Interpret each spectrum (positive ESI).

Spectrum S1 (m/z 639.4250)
83.050 (Intensität 6) <C5H7O+>
138.061 (Intensität 6)
149.021 (Intensität 6)
203.093 (Intensität 7)
219.173 (Intensität 100) <C15H23O+>
220.176 (Intensität 21)
275.161 (Intensität 11)
305.242 (Intensität 6)
331.226 (Intensität 7) <C21H31O3+>
341.166 (Intensität 7)
352.131 (Intensität 6)
421.243 (Intensität 6)
527.302 (Intensität 9) <C31H43O7+>
583.365 (Intensität 21) <C35H51O7+ (C4H8 lost)>
583.413 (Intensität 10)
584.366 (Intensität 11)
636.413 (Intensität 8)
639.426 (Intensität 21) <C39H59O7+ (precursor)>
-> Ion formula probably C39H59O7+. This ion alone may not settle the call. It comes off at 8.5 min.

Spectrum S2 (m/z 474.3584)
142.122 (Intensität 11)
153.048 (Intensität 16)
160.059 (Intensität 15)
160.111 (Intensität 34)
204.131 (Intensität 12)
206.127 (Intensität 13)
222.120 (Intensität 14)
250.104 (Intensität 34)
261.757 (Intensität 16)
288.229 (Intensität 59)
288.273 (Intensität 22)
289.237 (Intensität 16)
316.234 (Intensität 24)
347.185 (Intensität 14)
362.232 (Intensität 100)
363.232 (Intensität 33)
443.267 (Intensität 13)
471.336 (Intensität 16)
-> Ion formula probably C29H48NO4+. It comes off at 10.3 min.

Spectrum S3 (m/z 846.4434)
119.083 (Intensität 17)
133.080 (Intensität 5)
135.081 (Intensität 8)
137.086 (Intensität 5)
147.062 (Intensität 5)
245.116 (Intensität 5) <C15H17O3+>
281.137 (Intensität 8) <C15H21O5+>
283.146 (Intensität 5)
415.213 (Intensität 39)
432.242 (Intensität 6) <C17H38NO11+>
437.193 (Intensität 100) <C26H29O6+>
437.277 (Intensität 5)
438.198 (Intensität 5)
496.748 (Intensität 5)
516.304 (Intensität 8)
662.612 (Intensität 6)
693.375 (Intensität 5) <C44H53O7+>
782.537 (Intensität 5)
-> Ion formula probably C48H64NO12+. This ion alone may not settle the call. It comes off at 6.2 min.

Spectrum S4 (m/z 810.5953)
106.048 (Intensität 9)
146.980 (Intensität 13)
147.982 (Intensität 9)
150.191 (Intensität 8)
167.011 (Intensität 8) <C4H8O5P+>
184.072 (Intensität 100)
204.091 (Intensität 8)
207.998 (Intensität 20)
209.005 (Intensität 7)
466.197 (Intensität 7)
467.241 (Intensität 9)
521.265 (Intensität 8)
599.705 (Intensität 8)
625.519 (Intensität 10)
629.542 (Intensität 15)
708.542 (Intensität 7)
750.530 (Intensität 14)
810.599 (Intensität 15) <C46H85NO8P+ (precursor)>
-> Ion formula probably C46H85NO8P+. It comes off at 13.4 min.

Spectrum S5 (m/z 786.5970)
104.106 (Intensität 7) <C5H14NO+>
117.094 (Intensität 9)
124.994 (Intensität 7)
146.979 (Intensität 8)
184.074 (Intensität 100)
185.075 (Intensität 13)
243.128 (Intensität 8)
317.172 (Intensität 7) <C12H30O7P+>
352.285 (Intensität 7) <C21H38NO3+>
404.250 (Intensität 9)
457.324 (Intensität 8)
549.027 (Intensität 7)
594.366 (Intensität 8)
599.516 (Intensität 6) <C36H72O4P+>
603.538 (Intensität 10)
605.553 (Intensität 15)
726.570 (Intensität 6)
786.599 (Intensität 6) <C44H85NO8P+ (precursor)>
-> Ion formula probably C44H85NO8P+. Likely class: Glycerophospholipids. It comes off at 7.0 min.

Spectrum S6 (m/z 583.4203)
107.084 (Intensität 9)
151.075 (Intensität 23) <C9H11O2+>
161.054 (Intensität 9)
179.068 (Intensität 41)
189.054 (Intensität 12) <C11H9O3+>
190.062 (Intensität 7)
193.048 (Intensität 7)
197.081 (Intensität 24) <C10H13O4+>
204.168 (Intensität 9)
207.062 (Intensität 29)
211.060 (Intensität 26) <C10H11O5+>
225.075 (Intensität 100) <C11H13O5+>
226.080 (Intensität 14)
237.131 (Intensität 8)
239.060 (Intensität 7)
267.125 (Intensität 13)
309.204 (Intensität 9) <C18H29O4+>
581.377 (Intensität 8)
-> Ion formula probably C33H59O8+. This ion alone may not settle the call. It comes off at 10.3 min.

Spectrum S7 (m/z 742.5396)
117.088 (Intensität 12)
146.981 (Intensität 20)
157.145 (Intensität 11)
175.099 (Intensität 11) <C11H13NO+•>
184.073 (Intensität 100)
195.005 (Intensität 17) <C5H8O6P+>
247.972 (Intensität 11) <C7H5O8P+•>
259.757 (Intensität 12)
351.294 (Intensität 11)
423.119 (Intensität 13)
497.520 (Intensität 11)
552.505 (Intensität 12)
559.463 (Intensität 11)
601.529 (Intensität 15) <C36H74O4P+>
602.591 (Intensität 11)
603.538 (Intensität 15)
605.547 (Intensität 12) <C39H73O4+>
740.520 (Intensität 14)
-> Ion formula probably C41H77NO8P+. It comes off at 13.1 min.

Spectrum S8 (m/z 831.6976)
104.104 (Intensität 10)
163.020 (Intensität 9)
184.072 (Intensität 100)
185.076 (Intensität 23)
254.878 (Intensität 9)
284.003 (Intensität 12)
285.996 (Intensität 15)
357.145 (Intensität 10)
550.412 (Intensität 8)
552.279 (Intensität 9)
565.938 (Intensität 8)
574.487 (Intensität 8)
646.514 (Intensität 8) <C36H73NO6P+>
688.623 (Intensität 8) <C44H82NO4+>
718.674 (Intensität 8) <C46H88NO4+>
756.567 (Intensität 9)
766.571 (Intensität 8)
831.695 (Intensität 23) <C47H96N2O7P+ (precursor)>
-> Tentatively the lipid SM 42:1;O3 (C47H95N2O7P, [M+H]+). It comes off at 13.3 min.

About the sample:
Source: Homo sapiens
Instrument: maXis
Clinical group: non-cystic fibrosis
Material: sputum
Time: day -71
Method: maXis
Study: Rapid Response non-CF1
